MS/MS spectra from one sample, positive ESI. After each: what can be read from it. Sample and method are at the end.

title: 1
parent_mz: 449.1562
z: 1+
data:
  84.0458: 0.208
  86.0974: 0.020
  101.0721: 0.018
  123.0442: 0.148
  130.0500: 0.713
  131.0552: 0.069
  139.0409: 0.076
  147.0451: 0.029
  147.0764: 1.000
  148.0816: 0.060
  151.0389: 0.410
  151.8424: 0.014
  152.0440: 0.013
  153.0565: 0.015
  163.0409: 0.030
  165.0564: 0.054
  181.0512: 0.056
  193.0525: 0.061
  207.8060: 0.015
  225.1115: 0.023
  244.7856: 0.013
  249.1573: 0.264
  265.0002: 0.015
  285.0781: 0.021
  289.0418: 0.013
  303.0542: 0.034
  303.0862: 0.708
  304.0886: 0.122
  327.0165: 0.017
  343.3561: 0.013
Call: Likely formula C21H24N2O9 ([M+H]+, ion C21H25N2O9+). Estimated probability 0.88. Retention 1.4 min.
Structure candidates for C21H24N2O9 [M+H]+, most likely first: NC(=O)CCC(NCc1c(O)cc(O)c2c1OC(c1ccc(O)c(O)c1)C(O)C2)C(=O)O (in silico) (0.15); none of these (0.85)

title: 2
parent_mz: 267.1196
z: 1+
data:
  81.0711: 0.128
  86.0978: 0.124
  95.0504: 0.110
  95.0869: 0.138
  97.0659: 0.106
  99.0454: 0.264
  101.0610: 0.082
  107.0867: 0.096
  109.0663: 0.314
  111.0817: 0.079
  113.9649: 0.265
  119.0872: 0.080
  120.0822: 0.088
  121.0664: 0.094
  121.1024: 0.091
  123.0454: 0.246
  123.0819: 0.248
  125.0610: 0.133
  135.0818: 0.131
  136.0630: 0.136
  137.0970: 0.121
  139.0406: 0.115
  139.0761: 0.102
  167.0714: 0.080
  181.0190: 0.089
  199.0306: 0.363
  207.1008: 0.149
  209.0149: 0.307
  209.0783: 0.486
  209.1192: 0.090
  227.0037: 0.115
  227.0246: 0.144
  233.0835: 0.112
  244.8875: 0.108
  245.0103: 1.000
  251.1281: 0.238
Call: Small ions: 139.0761 C8H11O2+, 137.0970 C9H13O+. No confident formula. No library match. Retention 1.4 min.

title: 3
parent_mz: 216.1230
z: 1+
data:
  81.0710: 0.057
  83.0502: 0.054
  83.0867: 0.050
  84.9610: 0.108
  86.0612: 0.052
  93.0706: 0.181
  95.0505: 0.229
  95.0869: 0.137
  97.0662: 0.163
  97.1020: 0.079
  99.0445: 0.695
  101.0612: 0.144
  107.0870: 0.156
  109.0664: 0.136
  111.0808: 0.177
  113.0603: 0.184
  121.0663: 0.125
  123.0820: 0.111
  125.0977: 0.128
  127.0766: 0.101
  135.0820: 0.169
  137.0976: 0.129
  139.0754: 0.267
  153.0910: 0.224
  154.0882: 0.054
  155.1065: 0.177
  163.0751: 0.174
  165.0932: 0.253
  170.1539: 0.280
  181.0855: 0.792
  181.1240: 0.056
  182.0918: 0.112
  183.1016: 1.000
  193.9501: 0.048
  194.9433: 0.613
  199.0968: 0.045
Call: Mass differences fit H2O + NH3 to 181.0855. Likely formula C10H14O4 ([M+NH4]+, ion C10H18NO4+). Retention 1.4 min.

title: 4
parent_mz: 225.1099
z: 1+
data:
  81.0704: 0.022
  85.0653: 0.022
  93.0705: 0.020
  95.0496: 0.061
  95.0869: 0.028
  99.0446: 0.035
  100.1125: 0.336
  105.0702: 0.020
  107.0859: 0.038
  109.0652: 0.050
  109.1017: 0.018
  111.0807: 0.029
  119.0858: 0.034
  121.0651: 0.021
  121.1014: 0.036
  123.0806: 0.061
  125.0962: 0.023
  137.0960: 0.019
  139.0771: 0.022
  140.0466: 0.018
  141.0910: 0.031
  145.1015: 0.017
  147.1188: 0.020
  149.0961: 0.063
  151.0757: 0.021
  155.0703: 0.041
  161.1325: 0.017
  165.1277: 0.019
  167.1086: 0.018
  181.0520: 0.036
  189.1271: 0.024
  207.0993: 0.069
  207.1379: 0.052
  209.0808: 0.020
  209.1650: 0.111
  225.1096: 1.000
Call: Mass differences fit H2O to 207.0993. Tentative composition C10H18NaO4+. Retention 1.4 min.

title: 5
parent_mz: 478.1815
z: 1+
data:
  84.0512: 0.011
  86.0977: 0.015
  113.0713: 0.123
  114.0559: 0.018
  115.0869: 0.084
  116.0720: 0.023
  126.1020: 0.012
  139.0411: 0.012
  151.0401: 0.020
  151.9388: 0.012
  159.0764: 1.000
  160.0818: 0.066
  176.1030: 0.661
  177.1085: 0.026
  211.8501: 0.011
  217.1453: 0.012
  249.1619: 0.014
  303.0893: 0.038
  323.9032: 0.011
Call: Small ions: 159.0764 C6H11N2O3+, 115.0869 C5H11N2O+, 113.0713 C5H9N2O+. No confident formula. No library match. Retention 1.4 min.

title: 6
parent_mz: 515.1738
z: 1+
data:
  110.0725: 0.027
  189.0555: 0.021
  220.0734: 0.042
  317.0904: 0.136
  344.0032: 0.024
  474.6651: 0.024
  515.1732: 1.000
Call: Tentative composition C21H32NaO13+. This scan alone may not settle the call. Retention 1.4 min.

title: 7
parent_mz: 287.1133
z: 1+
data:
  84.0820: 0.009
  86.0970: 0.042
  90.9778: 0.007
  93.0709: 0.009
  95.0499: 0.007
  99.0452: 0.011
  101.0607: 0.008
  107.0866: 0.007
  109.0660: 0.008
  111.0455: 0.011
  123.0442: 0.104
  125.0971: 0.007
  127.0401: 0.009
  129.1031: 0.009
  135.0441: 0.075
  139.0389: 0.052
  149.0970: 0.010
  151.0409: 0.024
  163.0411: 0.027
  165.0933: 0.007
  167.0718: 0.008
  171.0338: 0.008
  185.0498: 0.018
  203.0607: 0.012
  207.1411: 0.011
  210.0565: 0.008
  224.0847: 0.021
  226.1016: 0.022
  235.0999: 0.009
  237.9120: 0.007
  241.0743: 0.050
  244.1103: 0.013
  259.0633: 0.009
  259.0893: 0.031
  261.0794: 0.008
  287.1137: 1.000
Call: Small ions: 129.1031 C6H13N2O+, 123.0442 C7H7O2+, 95.0499 C6H7O+, 86.0970 C5H12N+. Possible markers: 86.0970 (leucine or isoleucine immonium). Tentative formulas, best first: C14H15N4O3+ (52% of fragment height). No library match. Retention 1.5 min.

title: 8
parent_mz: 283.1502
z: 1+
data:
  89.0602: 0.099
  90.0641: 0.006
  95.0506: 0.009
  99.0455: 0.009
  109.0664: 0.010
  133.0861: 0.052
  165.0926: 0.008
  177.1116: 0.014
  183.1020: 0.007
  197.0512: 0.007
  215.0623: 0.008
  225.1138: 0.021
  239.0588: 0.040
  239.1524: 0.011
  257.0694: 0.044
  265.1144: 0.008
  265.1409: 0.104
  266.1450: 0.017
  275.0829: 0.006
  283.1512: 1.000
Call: Mass differences fit H2O to 265.1409. Tentative composition C13H24NaO5+. This scan alone may not settle the call. Estimated probability 0.84. Retention 1.5 min.

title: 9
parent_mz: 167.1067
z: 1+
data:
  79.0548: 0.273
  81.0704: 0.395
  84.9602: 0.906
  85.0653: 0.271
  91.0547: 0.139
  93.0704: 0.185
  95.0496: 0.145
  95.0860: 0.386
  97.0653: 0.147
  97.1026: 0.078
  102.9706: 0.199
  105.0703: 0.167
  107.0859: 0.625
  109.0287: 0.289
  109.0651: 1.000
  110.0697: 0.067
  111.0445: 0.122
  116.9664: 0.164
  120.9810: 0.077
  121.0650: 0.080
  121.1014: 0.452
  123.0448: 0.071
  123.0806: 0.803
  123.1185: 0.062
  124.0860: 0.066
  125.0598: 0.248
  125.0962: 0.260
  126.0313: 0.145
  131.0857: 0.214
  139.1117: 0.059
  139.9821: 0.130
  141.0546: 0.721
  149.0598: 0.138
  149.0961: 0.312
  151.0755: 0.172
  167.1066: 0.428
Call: Mass differences fit H2O to 149.0961, 2 H2O to 131.0857, C3H6 to 125.0598, C2H4O2 to 107.0859. Likely formula C10H14O2 ([M+H]+, ion C10H15O2+). Estimated probability 0.86. Retention 1.5 min.

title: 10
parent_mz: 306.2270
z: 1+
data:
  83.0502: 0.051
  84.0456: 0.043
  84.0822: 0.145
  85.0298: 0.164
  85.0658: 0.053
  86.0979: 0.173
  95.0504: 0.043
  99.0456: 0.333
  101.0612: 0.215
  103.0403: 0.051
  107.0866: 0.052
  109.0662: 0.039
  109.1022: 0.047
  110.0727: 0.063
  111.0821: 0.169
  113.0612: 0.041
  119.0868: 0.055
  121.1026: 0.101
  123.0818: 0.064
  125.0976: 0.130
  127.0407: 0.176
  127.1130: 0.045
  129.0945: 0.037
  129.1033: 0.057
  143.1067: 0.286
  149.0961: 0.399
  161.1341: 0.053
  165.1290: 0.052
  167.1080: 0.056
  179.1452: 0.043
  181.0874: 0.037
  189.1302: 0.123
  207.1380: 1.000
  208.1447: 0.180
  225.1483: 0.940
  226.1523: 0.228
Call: Small ions: 143.1067 C8H15O2+. Tentative formulas, best first: C15H32NO5+ (37% of fragment height). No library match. Retention 1.5 min.

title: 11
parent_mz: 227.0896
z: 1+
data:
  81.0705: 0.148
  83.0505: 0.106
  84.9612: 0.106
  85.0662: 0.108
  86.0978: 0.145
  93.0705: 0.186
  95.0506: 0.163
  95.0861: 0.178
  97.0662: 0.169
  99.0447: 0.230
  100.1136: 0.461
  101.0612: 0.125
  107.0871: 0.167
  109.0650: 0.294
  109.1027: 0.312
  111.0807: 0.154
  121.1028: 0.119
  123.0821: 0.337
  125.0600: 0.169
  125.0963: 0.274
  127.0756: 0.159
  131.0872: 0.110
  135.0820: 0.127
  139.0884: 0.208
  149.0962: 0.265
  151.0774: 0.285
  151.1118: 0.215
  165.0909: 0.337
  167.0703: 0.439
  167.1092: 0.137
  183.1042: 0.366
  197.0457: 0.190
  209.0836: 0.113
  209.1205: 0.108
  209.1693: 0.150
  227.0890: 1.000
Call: Small ions: 151.1118 C10H15O+, 149.0962 C10H13O+, 127.0756 C7H11O2+, 111.0807 C7H11O+, 109.0650 C7H9O+, 99.0447 C5H7O2+, 95.0861 C7H11+, 81.0705 C6H9+. No confident formula. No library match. Retention 1.5 min.

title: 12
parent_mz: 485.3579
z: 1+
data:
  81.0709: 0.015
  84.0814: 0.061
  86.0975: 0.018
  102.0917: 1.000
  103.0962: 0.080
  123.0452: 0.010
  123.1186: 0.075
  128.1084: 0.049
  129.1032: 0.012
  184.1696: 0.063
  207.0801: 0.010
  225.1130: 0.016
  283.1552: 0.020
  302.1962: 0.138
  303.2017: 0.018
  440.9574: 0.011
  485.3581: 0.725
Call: [M+H]+ of C26H48N2O6, probably CC1(C)CC(OC(=O)CCC(=O)OC2CC(C)(C)N(CCO)C(C)(C)C2)CC(C)(C)N1CCO. Class: Piperidines. Estimated probability 0.72. Retention 1.5 min.
Structure candidates for C26H48N2O6 [M+H]+, most likely first: CC1(C)CC(OC(=O)CCC(=O)OC2CC(C)(C)N(CCO)C(C)(C)C2)CC(C)(C)N1CCO (0.72); CCON1C(C)(C)CC(OC(=O)CCC(=O)OC2CC(C)(C)N(OCC)C(C)(C)C2)CC1(C)C (0.04); none of these (0.24)

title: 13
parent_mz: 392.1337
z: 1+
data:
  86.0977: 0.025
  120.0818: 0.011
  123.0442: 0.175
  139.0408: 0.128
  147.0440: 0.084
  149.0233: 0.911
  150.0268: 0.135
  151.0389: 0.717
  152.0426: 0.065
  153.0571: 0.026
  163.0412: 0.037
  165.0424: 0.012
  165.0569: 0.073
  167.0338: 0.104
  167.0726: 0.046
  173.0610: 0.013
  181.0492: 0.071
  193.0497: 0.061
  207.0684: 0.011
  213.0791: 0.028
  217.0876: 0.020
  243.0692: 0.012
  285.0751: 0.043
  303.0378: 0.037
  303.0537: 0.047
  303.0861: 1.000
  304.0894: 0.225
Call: Likely formula C19H18O8 ([M+NH4]+, ion C19H22NO8+). Estimated probability 0.89. Retention 1.6 min.

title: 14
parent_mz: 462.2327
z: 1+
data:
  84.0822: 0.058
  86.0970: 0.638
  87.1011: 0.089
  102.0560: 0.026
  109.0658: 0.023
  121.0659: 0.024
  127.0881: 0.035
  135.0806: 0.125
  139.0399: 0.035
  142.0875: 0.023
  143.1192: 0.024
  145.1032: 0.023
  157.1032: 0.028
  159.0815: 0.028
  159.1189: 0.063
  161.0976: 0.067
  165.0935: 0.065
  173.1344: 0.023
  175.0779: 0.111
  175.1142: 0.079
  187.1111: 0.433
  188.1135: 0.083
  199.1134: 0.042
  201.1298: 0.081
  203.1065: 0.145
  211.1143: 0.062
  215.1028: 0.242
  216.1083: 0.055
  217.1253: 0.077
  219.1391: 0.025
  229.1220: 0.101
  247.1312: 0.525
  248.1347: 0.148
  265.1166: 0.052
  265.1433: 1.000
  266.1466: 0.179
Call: The ion is C21H36NO10+. Class: Prenol lipids. This scan alone may not settle the call. Estimated probability 0.97. Retention 1.6 min.

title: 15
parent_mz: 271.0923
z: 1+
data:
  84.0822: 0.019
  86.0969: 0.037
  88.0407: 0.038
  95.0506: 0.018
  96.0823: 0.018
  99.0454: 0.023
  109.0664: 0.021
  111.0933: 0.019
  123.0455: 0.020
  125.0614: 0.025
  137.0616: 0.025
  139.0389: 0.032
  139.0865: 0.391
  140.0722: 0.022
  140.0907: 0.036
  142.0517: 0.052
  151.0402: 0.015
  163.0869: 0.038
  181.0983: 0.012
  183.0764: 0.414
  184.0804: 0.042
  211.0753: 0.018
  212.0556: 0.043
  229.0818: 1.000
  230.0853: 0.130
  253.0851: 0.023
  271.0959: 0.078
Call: Mass differences fit C2H2O to 229.0818. Likely formula C11H14N2O6 ([M+H]+, ion C11H15N2O6+). Class: Carboxylic acids and derivatives. This scan alone may not settle the call. Estimated probability 0.83. Retention 1.6 min.

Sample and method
Listed for the study as a whole: Homo sapiens, environmental samples
MS platform: Orbitrap (Q-Exactive)
Preparation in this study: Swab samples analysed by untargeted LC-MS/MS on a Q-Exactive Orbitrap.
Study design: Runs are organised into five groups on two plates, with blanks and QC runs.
This injection: material: swab
